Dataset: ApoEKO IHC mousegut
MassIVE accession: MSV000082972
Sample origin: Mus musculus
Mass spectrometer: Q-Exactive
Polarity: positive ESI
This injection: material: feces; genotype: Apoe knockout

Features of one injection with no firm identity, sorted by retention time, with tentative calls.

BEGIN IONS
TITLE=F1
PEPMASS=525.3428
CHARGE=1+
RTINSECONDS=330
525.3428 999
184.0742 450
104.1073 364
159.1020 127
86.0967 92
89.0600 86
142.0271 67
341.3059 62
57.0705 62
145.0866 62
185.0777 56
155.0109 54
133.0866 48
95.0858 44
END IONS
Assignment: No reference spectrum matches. No confident formula. Fragments with one fitting formula: 159.1020 C8H15O3+, 145.0866 C7H13O3+, 133.0866 C6H13O3+, 104.1073 C5H14NO+, 95.0858 C7H11+, 89.0600 C4H9O2+, 86.0967 C5H12N+, 57.0705 C4H9+. Commonly read as 104.1073 (choline), 89.0600 (polyethylene glycol unit), though other structures fit.

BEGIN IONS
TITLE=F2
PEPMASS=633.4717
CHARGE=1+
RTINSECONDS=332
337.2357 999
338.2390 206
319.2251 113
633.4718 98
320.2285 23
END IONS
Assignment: C36H66NaO7+; most likely C36H66O7 as [M+Na]+. No structure assigned.
Chance of each structure for C36H66O7 [M+Na]+: 0.06 CCCCCC=CCC(O)C(O)CCCCCCCC(=O)OC(CCCCCCCC(=O)O)C(O)CC=CCCCCC (in silico); 0.03 CCCCCC=CCC(O)C(O)CCCCCCCC(=O)OC(CC=CCCCCC)C(O)CCCCCCCC(=O)O (in silico); 0.03 CCCCCCC(O)CC=CCCCCCCC(O)C(=O)OC(CCCCCCC=CCC(O)CCCCCC)C(=O)O (in silico); 0.88 something else
Peaks: 319.2251 C18H32NaO3+; 337.2357 C18H34NaO4+; 633.4718 precursor

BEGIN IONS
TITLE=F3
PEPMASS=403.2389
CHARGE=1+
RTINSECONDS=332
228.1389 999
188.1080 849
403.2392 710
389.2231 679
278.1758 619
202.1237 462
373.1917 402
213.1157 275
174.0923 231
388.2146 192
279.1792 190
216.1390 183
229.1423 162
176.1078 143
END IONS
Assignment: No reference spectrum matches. Ranked ion formulas (unconfirmed): C26H31N2O2+ (score 0.77, explains 71%). If C26H31N2O2+: peaks explained: 389.2231 C25H29N2O2+, 373.1917 C24H25N2O2+, 228.1389 C15H18NO+, 216.1390 C14H18NO+, 202.1237 C13H16NO+, 188.1080 C12H14NO+, 176.1078 C11H14NO+, 174.0923 C11H12NO+.

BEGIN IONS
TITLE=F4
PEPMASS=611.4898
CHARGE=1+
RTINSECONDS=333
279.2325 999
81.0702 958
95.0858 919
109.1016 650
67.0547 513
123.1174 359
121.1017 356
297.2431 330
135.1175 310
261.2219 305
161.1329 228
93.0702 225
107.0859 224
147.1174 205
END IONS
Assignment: Tentative composition C36H67O7+.
Chance of each structure for C36H68O8 [M+H-H2O]+: 0.07 CCCCCC=CCC(O)C(O)CCCCCCCC(=O)OC(CCCCCCCC(=O)O)C(O)CCCCCCCCO (in silico); 0.06 CCCCCC=CCC(O)C(O)CCCCCCCC(=O)OC(CCCCCCCC(=O)O)C(O)CC(O)CCCCCC (in silico); 0.87 something else
Peaks: 67.0547 C5H7+; 81.0702 C6H9+; 93.0702 C7H9+; 95.0858 C7H11+; 107.0859 C8H11+; 109.1016 C8H13+; 121.1017 C9H13+; 123.1174 C9H15+; 135.1175 C10H15+; 147.1174 C11H15+; 161.1329 C12H17+; 261.2219 C18H29O+; 279.2325 C18H31O2+; 297.2431 C18H33O3+

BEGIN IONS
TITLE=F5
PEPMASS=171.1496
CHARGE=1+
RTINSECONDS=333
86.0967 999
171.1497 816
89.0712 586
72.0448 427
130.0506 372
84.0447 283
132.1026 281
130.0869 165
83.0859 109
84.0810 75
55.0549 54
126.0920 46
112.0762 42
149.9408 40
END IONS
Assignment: C9H19N2O+; most likely C9H18N2O as [M+H]+. No structure assigned.
Chance of each structure for C9H18N2O [M+H]+: 0.44 3-Cyclohexyl-1,1-dimethylurea, CN(C)C(=O)NC1CCCCC1; 0.56 something else
Peaks: 55.0549 C4H7+; 72.0448 C3H6NO+; 83.0859 C6H11+; 84.0447 C4H6NO+; 84.0810 C5H10N+; 86.0967 C5H12N+; 89.0712 C3H9N2O+; 112.0762 C6H10NO+; 126.0920 C7H12NO+; 171.1497 precursor

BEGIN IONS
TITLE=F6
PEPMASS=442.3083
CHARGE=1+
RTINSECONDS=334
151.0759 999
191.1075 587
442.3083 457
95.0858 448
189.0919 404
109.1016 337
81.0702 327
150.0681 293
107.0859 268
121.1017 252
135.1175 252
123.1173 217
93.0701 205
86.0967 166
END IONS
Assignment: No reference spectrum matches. Ranked ion formulas (unconfirmed): C26H40N3O3+ (score 0.57, explains 100%). Top candidate: [M+H]+ of C26H39N3O3. If C26H40N3O3+: fragment formulas: 191.1075 C12H15O2+, 189.0919 C12H13O2+, 151.0759 C9H11O2+, 135.1175 C10H15+, 123.1173 C9H15+, 121.1017 C9H13+, 109.1016 C8H13+, 107.0859 C8H11+, 95.0858 C7H11+, 93.0701 C7H9+, 86.0967 C5H12N+, 81.0702 C6H9+.

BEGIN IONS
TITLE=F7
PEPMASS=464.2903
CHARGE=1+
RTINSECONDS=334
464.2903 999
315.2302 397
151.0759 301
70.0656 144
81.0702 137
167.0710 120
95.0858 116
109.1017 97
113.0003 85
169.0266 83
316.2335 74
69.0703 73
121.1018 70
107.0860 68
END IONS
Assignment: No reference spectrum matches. No confident formula. Fragments with one fitting formula: 167.0710 C9H11O3+, 151.0759 C9H11O2+, 121.1018 C9H13+, 109.1017 C8H13+, 107.0860 C8H11+, 95.0858 C7H11+, 81.0702 C6H9+, 70.0656 C4H8N+, 69.0703 C5H9+. Commonly read as 70.0656 (proline immonium), though other structures fit.

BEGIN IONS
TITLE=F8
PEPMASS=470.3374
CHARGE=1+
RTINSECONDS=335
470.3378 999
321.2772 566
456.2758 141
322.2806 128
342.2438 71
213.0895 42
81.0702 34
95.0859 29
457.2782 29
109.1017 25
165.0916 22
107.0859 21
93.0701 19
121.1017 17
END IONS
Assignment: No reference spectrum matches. No confident formula. Fragments with one fitting formula: 95.0859 C7H11+, 81.0702 C6H9+.

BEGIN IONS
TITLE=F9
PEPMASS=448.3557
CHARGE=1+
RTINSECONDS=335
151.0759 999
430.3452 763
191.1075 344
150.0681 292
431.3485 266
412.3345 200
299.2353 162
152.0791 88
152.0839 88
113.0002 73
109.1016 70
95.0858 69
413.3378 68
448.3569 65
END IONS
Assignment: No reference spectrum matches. Ranked ion formulas (unconfirmed): C24H51NO4P+ (score 0.32, explains 74%); C26H46N3O3+ (score 0.10, explains 71%). Losses from the precursor: H2O to 430.3452, 2 H2O to 412.3345. Fragments with one fitting formula: 151.0759 C9H11O2+, 109.1016 C8H13+, 95.0858 C7H11+.

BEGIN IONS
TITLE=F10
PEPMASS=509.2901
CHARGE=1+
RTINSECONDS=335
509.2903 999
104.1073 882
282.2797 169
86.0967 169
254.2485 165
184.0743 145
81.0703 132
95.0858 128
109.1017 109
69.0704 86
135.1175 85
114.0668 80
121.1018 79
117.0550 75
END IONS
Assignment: Tentative composition C23H45N2O8S+. The call may need more than this one scan.
Peaks: 69.0704 C5H9+; 81.0703 C6H9+; 86.0967 C5H12N+; 95.0858 C7H11+; 104.1073 C5H14NO+; 109.1017 C8H13+; 117.0550 C5H9O3+; 121.1018 C9H13+; 135.1175 C10H15+; 184.0743 C9H12O4+•; 254.2485 C16H32NO+; 282.2797 C18H36NO+; 509.2903 precursor

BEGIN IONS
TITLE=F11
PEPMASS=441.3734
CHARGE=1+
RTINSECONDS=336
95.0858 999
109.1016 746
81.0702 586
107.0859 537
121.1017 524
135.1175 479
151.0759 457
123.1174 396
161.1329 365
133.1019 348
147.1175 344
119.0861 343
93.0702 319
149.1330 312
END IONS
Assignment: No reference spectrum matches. No confident formula. Fragments with one fitting formula: 161.1329 C12H17+, 151.0759 C9H11O2+, 149.1330 C11H17+, 147.1175 C11H15+, 135.1175 C10H15+, 133.1019 C10H13+, 123.1174 C9H15+, 121.1017 C9H13+, 119.0861 C9H11+, 109.1016 C8H13+, 107.0859 C8H11+, 95.0858 C7H11+, 93.0702 C7H9+, 81.0702 C6H9+.

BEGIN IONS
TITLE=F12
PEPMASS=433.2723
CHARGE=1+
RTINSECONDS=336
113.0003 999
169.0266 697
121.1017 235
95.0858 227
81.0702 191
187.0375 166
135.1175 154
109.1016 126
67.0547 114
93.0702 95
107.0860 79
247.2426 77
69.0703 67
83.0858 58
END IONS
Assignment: C22H42O6P+; most likely C22H41O6P as [M+H]+. No structure assigned.
Chance of each structure: 0.26 CCCCCCCCC=CCCCCCCCC(=O)OCC1COP(=O)(OC)O1 as [M+H]+; 0.09 CCCCCC=CCC=CCCCCCCC=COCC(O)COP(=O)(O)OC as [M+H]+ (in silico); 0.03 CCCCCCCCC=CCCCCCCCC(=O)OCC(O)COP(=O)(O)OC as [M+H-H2O]+; 0.62 something else
Peaks: 67.0547 C5H7+; 69.0703 C5H9+; 81.0702 C6H9+; 83.0858 C6H11+; 93.0702 C7H9+; 95.0858 C7H11+; 107.0860 C8H11+; 109.1016 C8H13+; 113.0003 CH6O4P+; 121.1017 C9H13+; 135.1175 C10H15+; 169.0266 C4H10O5P+; 187.0375 C4H12O6P+; 247.2426 C18H31+

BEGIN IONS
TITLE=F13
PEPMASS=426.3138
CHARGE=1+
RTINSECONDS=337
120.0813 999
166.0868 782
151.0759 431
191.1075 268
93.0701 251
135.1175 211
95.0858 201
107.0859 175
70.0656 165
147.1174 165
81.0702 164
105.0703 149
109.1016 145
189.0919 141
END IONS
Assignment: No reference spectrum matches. Ranked ion formulas (unconfirmed): C24H45NO3P+ (score 0.45, explains 100%). Fragments with one fitting formula: 151.0759 C9H11O2+, 147.1174 C11H15+, 135.1175 C10H15+, 120.0813 C8H10N+, 109.1016 C8H13+, 107.0859 C8H11+, 105.0703 C8H9+, 95.0858 C7H11+, 93.0701 C7H9+, 81.0702 C6H9+, 70.0656 C4H8N+. Commonly read as 120.0813 (phenylalanine immonium), 70.0656 (proline immonium), though other structures fit.

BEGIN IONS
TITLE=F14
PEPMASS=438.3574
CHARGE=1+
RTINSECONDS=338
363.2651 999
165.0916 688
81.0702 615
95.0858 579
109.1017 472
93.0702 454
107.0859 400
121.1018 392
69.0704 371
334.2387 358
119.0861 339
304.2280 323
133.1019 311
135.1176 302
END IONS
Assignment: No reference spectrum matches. No confident formula. Fragments with one fitting formula: 135.1176 C10H15+, 133.1019 C10H13+, 121.1018 C9H13+, 119.0861 C9H11+, 109.1017 C8H13+, 107.0859 C8H11+, 95.0858 C7H11+, 93.0702 C7H9+, 81.0702 C6H9+, 69.0704 C5H9+.

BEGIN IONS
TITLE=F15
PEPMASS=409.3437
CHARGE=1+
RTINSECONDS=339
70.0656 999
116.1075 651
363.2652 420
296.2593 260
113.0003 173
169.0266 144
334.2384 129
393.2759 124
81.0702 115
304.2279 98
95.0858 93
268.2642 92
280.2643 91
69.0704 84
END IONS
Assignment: Tentative composition C24H45N2O3+.
Peaks: 69.0704 C5H9+; 70.0656 C4H8N+; 81.0702 C6H9+; 95.0858 C7H11+; 116.1075 C6H14NO+; 268.2642 C17H34NO+; 280.2643 C18H34NO+; 296.2593 C18H34NO2+

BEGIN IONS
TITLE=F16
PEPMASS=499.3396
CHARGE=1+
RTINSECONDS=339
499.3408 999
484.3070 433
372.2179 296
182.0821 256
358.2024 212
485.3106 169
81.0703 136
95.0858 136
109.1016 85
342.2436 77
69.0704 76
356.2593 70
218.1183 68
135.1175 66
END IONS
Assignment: Composition C29H48NaO5+; not identified further. Another ion of the same compound would help confirm this.

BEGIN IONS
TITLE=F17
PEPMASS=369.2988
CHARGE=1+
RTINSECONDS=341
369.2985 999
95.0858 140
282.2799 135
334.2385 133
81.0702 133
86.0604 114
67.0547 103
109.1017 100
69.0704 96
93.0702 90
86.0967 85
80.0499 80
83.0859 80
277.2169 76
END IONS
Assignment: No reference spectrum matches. No confident formula. Fragments with one fitting formula: 109.1017 C8H13+, 95.0858 C7H11+, 93.0702 C7H9+, 86.0967 C5H12N+, 86.0604 C4H8NO+, 83.0859 C6H11+, 81.0702 C6H9+, 80.0499 C5H6N+, 69.0704 C5H9+, 67.0547 C5H7+. Commonly read as 86.0967 (leucine or isoleucine immonium), though other structures fit.

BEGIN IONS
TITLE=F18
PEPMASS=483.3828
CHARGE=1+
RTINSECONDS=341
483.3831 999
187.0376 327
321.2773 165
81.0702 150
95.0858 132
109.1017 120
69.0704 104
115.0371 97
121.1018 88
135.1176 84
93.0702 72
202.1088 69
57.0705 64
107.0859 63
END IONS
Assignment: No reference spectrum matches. No confident formula. Fragments with one fitting formula: 135.1176 C10H15+, 121.1018 C9H13+, 109.1017 C8H13+, 107.0859 C8H11+, 95.0858 C7H11+, 93.0702 C7H9+, 81.0702 C6H9+, 69.0704 C5H9+, 57.0705 C4H9+.

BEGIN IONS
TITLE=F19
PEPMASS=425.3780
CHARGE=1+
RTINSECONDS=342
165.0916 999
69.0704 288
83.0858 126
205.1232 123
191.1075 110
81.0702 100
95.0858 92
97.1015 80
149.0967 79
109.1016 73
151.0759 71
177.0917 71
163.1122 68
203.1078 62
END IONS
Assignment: Tentative composition C30H49O+. Much of the strong signal is not assigned to this ion.

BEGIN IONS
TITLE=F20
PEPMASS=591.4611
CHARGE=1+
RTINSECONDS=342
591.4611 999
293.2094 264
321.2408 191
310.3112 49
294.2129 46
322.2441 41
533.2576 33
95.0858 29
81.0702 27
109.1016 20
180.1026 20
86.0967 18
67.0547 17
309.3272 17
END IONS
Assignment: Tentative composition C34H64NaO6+.
Peaks: 67.0547 C5H7+; 81.0702 C6H9+; 95.0858 C7H11+; 109.1016 C8H13+; 293.2094 C16H30NaO3+; 321.2408 C18H34NaO3+; 591.4611 precursor

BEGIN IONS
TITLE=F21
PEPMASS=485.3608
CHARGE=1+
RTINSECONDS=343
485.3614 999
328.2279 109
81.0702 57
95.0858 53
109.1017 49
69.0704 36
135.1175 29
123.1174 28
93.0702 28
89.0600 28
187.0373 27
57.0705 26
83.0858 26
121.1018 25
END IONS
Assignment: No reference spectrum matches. No confident formula. Fragments with one fitting formula: 135.1175 C10H15+, 123.1174 C9H15+, 121.1018 C9H13+, 109.1017 C8H13+, 95.0858 C7H11+, 93.0702 C7H9+, 89.0600 C4H9O2+, 83.0858 C6H11+, 81.0702 C6H9+, 69.0704 C5H9+, 57.0705 C4H9+. Commonly read as 89.0600 (polyethylene glycol unit), though other structures fit.

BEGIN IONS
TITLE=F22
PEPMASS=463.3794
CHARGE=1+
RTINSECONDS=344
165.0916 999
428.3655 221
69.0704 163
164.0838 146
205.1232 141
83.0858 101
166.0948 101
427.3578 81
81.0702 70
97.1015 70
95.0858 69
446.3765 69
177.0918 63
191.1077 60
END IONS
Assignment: [M+H]+ of C29H50O4; a weak lead is Cc1c(C)c2c(c(C)c1O)CCC(C)(CCCC(C)CCCC(C)(O)CCCC(C)(C)O)O2 or something close to it. Class: Prenol lipids.
Chance of each structure for C29H50O4 [M+H]+: 0.15 Cc1c(C)c2c(c(C)c1O)CCC(C)(CCCC(C)CCCC(C)(O)CCCC(C)(C)O)O2; 0.05 Cc1c(C)c2c(c(C)c1O)CCC(C)(CCCC(C)CC(O)CC(C)CCCC(C)(C)O)O2; 0.80 something else
Peaks: 69.0704 C5H9+; 81.0702 C6H9+; 83.0858 C6H11+; 95.0858 C7H11+; 97.1015 C7H13+; 164.0838 C10H12O2+•; 165.0916 C10H13O2+; 177.0918 C11H13O2+; 191.1077 C12H15O2+; 205.1232 C13H17O2+; 427.3578 C29H47O2+; 428.3655 C29H48O2+•

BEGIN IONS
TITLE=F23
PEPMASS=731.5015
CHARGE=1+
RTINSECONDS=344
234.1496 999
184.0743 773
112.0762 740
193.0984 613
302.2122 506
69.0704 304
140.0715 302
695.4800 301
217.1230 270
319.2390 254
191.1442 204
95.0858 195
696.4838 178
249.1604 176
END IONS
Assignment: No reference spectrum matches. No confident formula. Losses from the precursor: 2 H2O to 695.4800. Fragments with one fitting formula: 140.0715 C7H10NO2+, 112.0762 C6H10NO+, 95.0858 C7H11+, 69.0704 C5H9+.

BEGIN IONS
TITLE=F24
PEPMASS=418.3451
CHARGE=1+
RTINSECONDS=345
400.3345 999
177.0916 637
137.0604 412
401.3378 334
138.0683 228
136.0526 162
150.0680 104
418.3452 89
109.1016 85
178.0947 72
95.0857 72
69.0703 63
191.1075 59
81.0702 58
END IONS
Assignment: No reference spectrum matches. Ranked ion formulas (unconfirmed): C24H49ClNO2+ (score 0.21, explains 83%). Losses from the precursor: H2O to 400.3345. Fragments with one fitting formula: 137.0604 C8H9O2+, 109.1016 C8H13+, 95.0857 C7H11+, 81.0702 C6H9+, 69.0703 C5H9+.

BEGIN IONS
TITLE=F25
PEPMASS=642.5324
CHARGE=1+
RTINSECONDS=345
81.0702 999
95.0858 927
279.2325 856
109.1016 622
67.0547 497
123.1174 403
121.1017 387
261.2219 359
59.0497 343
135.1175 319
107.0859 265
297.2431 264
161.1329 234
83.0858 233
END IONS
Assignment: Tentative composition C37H72NO7+.
Peaks: 59.0497 C3H7O+; 67.0547 C5H7+; 81.0702 C6H9+; 83.0858 C6H11+; 95.0858 C7H11+; 107.0859 C8H11+; 109.1016 C8H13+; 121.1017 C9H13+; 123.1174 C9H15+; 135.1175 C10H15+; 161.1329 C12H17+; 261.2219 C18H29O+; 279.2325 C18H31O2+; 297.2431 C18H33O3+

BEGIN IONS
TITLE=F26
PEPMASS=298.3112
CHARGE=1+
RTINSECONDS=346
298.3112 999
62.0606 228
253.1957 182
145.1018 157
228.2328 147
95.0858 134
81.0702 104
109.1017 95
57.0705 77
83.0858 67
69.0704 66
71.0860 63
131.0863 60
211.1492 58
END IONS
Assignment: Tentative composition C19H40NO+.
Peaks: 57.0705 C4H9+; 62.0606 C2H8NO+; 69.0704 C5H9+; 71.0860 C5H11+; 81.0702 C6H9+; 83.0858 C6H11+; 95.0858 C7H11+; 109.1017 C8H13+; 228.2328 C14H30NO+; 298.3112 precursor

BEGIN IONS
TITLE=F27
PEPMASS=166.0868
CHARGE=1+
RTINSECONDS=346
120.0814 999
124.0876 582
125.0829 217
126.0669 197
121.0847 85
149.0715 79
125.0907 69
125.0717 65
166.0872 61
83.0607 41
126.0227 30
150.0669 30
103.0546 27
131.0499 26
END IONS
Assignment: [M+H]+ of C9H11NO2, probably Phenylalanine, NC(Cc1ccccc1)C(=O)O. Class: Carboxylic acids and derivatives.
Chance of each structure for C9H11NO2 [M+H]+: 0.87 Phenylalanine, NC(Cc1ccccc1)C(=O)O; 0.13 something else
Peaks: 120.0814 C8H10N+ phenylalanine immonium; 166.0872 precursor

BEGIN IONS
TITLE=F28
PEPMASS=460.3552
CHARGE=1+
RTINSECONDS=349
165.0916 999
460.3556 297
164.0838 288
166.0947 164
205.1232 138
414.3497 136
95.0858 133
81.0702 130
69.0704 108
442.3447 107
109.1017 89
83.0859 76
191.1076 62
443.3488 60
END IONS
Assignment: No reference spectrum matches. Ranked ion formulas (unconfirmed): C27H46N3O3+ (score 0.55, explains 90%); C25H51NO4P+ (score 0.43, explains 90%). Top candidate: [M+H]+ of C27H45N3O3. If C27H46N3O3+: main product ions: 442.3447 C27H44N3O2+, 414.3497 C26H44N3O+, 205.1232 C13H17O2+, 191.1076 C12H15O2+, 165.0916 C10H13O2+, 109.1017 C8H13+, 95.0858 C7H11+, 83.0859 C6H11+, 81.0702 C6H9+, 69.0704 C5H9+. Losses from the precursor: H2O to 442.3447, CH2O2 to 414.3497.

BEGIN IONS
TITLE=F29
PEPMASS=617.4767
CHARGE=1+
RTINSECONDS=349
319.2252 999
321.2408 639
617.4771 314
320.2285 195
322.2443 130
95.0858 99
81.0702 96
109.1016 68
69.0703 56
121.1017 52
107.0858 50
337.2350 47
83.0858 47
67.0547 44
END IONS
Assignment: C36H66NaO6+; most likely C36H66O6 as [M+Na]+. No structure assigned.
Peaks: 67.0547 C5H7+; 69.0703 C5H9+; 81.0702 C6H9+; 83.0858 C6H11+; 95.0858 C7H11+; 107.0858 C8H11+; 109.1016 C8H13+; 121.1017 C9H13+; 319.2252 C18H32NaO3+; 321.2408 C18H34NaO3+; 337.2350 C18H34NaO4+; 617.4771 precursor
